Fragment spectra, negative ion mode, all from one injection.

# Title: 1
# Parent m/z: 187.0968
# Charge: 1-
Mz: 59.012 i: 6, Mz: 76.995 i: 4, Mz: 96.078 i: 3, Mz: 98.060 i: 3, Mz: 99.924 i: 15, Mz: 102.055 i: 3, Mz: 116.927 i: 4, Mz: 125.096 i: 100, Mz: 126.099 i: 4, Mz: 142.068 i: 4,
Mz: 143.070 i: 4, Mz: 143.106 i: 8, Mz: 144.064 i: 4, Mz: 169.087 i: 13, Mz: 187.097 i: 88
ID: C9H15O4-; most likely C9H16O4 as [M-H]-. No structure assigned. RT = 450 s Collision energy 30.
Chance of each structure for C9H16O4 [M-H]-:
- Azelaic acid, O=C(O)CCCCCCCC(=O)O (0.32)
- Aspinonene, CC(O)C=CC(O)(CO)C1OC1C (0.04)
- not listed (0.64)
Peak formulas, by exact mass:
- 59.012 = C2H3O2- loss of C7H12O2
- 125.096 = C8H13O- loss of CH2O3
- 143.070 = C7H11O3- loss of C2H4O
- 143.106 = C8H15O2- loss of CO2
- 169.087 = C9H13O3- loss of H2O
- 187.097 = precursor

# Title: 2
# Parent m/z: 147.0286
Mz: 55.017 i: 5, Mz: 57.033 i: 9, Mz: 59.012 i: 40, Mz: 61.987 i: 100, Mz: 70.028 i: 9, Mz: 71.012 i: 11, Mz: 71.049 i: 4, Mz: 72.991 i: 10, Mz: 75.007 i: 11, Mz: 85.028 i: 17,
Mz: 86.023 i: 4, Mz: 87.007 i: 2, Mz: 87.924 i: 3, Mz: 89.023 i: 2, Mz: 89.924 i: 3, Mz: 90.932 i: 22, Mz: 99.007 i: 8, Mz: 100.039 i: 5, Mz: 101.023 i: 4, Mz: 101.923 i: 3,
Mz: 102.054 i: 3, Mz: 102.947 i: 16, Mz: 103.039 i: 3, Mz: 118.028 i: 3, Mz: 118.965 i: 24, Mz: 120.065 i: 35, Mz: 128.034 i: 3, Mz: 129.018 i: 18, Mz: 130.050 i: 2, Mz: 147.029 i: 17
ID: The ion is C5H7O5-. Another ion of the same compound would help confirm this. Much of the strong signal is not assigned to this ion. The spectrum may be mixed. RT = 465 s Collision energy 30.

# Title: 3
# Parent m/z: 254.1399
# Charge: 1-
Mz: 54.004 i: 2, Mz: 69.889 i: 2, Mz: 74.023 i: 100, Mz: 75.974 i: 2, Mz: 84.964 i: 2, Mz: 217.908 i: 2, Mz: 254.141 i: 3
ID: By mass alone: 74.023 C2H4NO2-. Commonly read as 74.023 (glycinate), though other structures fit. Tentative formulas, best first: C13H20NO4- (score 0.54, explains 59%). If right, neutral C13H21NO4, [M-H]-. RT = 466 s Collision energy 30.

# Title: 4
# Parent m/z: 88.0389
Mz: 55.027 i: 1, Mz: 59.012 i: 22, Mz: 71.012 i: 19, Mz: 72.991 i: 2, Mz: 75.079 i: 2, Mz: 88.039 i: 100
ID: Neutral losses: NH3 to 71.012. Tentative formulas, best first: C3H6NO2- (score 0.74, explains 70%). If right, neutral C3H7NO2, [M-H]-. Under C3H6NO2-: main product ions: 71.012 C3H3O2-, 59.012 C2H3O2-. RT = 468 s Collision energy 30.

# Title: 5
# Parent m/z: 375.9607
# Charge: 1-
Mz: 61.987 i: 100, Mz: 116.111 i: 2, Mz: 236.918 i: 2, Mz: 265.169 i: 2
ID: Likely inorganic or metal-containing ion. RT = 473 s Collision energy 30.

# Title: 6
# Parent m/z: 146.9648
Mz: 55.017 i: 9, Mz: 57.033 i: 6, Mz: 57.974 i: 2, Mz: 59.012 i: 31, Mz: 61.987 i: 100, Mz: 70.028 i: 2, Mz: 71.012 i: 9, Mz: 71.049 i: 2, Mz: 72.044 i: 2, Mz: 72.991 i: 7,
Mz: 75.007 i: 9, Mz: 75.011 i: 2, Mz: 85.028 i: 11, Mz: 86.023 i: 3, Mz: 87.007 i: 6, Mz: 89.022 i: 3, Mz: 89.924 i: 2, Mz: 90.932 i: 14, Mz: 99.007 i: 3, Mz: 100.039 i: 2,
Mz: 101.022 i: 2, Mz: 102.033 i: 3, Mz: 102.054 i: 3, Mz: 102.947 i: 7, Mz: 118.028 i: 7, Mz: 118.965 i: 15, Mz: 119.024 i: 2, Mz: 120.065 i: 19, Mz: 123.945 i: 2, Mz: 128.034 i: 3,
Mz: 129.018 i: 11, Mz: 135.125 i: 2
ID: Not annotated. The spectrum may be mixed. RT = 488 s Collision energy 30.

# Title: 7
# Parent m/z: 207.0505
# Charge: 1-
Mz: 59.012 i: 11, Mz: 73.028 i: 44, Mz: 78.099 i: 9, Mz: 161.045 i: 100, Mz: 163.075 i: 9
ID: Best ion formula, uncertain: C7H11O7-. RT = 489 s Collision energy 30.
Peak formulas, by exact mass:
- 59.012 = C2H3O2- loss of C5H8O5
- 73.028 = C3H5O2- loss of C4H6O5
- 161.045 = C6H9O5- loss of CH2O2

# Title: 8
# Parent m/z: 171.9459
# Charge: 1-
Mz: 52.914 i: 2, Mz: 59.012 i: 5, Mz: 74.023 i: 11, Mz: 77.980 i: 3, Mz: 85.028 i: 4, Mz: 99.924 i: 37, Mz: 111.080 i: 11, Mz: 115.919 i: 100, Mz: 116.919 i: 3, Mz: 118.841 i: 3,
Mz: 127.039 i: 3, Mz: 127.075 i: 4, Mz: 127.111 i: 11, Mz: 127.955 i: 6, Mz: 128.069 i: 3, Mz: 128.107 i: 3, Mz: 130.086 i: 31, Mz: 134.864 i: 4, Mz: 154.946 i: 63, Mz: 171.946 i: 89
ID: No annotation. RT = 492 s Collision energy 30.

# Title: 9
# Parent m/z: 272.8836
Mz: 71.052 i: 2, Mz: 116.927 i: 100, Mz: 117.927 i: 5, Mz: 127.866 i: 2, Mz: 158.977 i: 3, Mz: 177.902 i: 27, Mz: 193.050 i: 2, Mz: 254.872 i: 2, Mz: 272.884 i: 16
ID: Likely inorganic or metal-containing ion. RT = 498 s Collision energy 30.

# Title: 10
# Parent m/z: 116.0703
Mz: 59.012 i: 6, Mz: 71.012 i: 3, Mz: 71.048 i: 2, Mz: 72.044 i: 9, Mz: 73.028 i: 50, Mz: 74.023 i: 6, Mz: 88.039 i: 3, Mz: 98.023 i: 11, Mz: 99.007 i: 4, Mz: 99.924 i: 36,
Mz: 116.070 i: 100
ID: C5H10NO2-; most likely C5H11NO2 as [M-H]-. No structure assigned. RT = 521 s Collision energy 30.
Peak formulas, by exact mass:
- 59.012 = C2H3O2- loss of C3H7N
- 71.012 = C3H3O2- loss of C2H7N
- 71.048 = C4H7O- loss of CH3NO
- 72.044 = C3H6NO- loss of C2H4O
- 73.028 = C3H5O2- loss of C2H5N
- 74.023 = C2H4NO2- loss of C3H6
- 88.039 = C3H6NO2- loss of C2H4
- 116.070 = precursor

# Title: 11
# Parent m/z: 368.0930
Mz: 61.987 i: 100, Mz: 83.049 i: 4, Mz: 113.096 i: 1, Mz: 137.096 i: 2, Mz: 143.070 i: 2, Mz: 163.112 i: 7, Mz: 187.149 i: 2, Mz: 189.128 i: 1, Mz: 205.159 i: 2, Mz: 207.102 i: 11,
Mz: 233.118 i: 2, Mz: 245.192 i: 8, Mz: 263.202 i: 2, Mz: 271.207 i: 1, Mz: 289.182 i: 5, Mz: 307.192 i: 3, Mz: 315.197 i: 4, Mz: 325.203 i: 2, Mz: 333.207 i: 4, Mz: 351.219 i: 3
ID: Tentative formulas, best first: C20H18NO4S- (score 0.09, explains 56%). RT = 530 s Collision energy 30.

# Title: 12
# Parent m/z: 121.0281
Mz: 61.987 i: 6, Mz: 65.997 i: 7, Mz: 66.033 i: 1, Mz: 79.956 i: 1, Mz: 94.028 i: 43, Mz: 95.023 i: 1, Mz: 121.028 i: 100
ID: Best ion formula, uncertain: C7H5O2-. RT = 530 s Collision energy 30.

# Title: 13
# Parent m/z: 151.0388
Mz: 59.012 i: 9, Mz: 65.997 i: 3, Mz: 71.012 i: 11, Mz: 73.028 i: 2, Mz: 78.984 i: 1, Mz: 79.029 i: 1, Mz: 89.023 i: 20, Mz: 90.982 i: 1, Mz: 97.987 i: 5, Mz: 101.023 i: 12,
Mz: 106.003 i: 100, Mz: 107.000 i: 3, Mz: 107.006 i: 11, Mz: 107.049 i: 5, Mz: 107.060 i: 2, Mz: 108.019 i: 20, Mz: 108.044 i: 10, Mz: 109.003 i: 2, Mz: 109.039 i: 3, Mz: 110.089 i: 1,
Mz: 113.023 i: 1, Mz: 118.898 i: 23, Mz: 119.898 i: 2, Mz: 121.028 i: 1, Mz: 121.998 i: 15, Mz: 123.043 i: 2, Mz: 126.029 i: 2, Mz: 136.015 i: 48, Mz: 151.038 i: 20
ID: By mass alone: 71.012 C3H3O2-, 59.012 C2H3O2-. The spectrum may be mixed. RT = 532 s Collision energy 30.

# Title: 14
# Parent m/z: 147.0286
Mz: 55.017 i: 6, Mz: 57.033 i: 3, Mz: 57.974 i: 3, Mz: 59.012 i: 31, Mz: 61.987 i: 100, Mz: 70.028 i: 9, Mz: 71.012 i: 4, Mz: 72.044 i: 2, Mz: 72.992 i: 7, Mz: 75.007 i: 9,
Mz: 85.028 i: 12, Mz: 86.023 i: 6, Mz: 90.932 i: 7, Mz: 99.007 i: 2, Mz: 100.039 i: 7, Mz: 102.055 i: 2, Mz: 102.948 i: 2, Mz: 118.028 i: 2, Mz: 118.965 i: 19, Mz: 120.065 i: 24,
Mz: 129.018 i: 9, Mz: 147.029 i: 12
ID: Best ion formula, uncertain: C5H7O5-. Another ion of the same compound would help confirm this. Much of the strong signal is not assigned to this ion. The spectrum may be mixed. RT = 534 s Collision energy 30.

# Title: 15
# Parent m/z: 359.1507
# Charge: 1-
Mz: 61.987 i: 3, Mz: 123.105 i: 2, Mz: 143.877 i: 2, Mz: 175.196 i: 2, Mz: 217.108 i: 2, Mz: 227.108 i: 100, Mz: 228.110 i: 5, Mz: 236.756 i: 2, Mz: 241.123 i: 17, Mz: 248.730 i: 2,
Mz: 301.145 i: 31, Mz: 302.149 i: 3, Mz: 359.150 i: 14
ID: Neutral losses: C5H8O4 to 227.108. Tentative formulas, best first: C18H20FN4O3- (score 0.36, explains 83%). RT = 535 s Collision energy 30.

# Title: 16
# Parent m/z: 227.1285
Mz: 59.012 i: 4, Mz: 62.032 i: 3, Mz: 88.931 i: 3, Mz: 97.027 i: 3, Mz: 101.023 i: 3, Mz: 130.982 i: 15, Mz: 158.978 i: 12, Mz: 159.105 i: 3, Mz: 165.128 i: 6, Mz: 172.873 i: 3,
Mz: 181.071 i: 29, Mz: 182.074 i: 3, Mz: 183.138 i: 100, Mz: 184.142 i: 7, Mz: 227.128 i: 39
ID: C12H19O4-; most likely C12H20O4 as [M-H]-. No structure assigned. This scan alone may not settle the call. The spectrum may be mixed. RT = 536 s Collision energy 30.
Peak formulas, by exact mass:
- 59.012 = C2H3O2- loss of C10H16O2
- 165.128 = C11H17O- loss of CH2O3
- 183.138 = C11H19O2- loss of CO2
- 227.128 = precursor

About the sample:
Species: Mus musculus
Mass spectrometer: Thermo Q Exactive Orbitrap
Sample metadata: method: negative mode; treatment: unilateral ischemia-reperfusion (UIR); strain: C57BL/6; material: kidney; time: day 21 after surgery; surgery: UIR
Project: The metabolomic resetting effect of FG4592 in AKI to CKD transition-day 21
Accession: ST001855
